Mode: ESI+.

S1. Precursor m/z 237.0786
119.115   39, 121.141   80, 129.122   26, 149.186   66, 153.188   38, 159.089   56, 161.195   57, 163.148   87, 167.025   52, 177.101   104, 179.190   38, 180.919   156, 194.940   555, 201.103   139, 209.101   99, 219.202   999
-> Mass differences fit HCl to 201.103. No formula scored well. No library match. RT 633 s.

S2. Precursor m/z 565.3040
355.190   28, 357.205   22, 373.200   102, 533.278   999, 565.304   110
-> Mass differences fit CH4O to 533.278. Ranked ion formulas (unconfirmed): C34H46O5P+, score 0.18. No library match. RT 708 s.

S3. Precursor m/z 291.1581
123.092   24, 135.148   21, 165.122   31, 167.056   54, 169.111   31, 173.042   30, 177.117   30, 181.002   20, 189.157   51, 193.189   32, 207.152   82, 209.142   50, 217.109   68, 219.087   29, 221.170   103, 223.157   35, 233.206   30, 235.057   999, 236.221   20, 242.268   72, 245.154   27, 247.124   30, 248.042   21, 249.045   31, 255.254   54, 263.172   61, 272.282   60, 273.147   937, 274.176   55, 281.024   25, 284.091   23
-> Ion formula probably C17H23O4+. Much of the strong signal is not assigned to this ion. RT 610 s.

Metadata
Source given for the study: soil microbial community
Instrument: LTQ Orbitrap Velos Pro
Preparation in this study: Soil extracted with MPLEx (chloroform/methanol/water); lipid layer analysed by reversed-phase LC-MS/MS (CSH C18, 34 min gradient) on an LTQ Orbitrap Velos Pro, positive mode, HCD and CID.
This injection: time: 10 min after wet-up; method: LC-MS/MS positive mode, reversed-phase lipidomics; material: arid grassland soil; treatment: rewetting with water to 19% gravimetric water
Title: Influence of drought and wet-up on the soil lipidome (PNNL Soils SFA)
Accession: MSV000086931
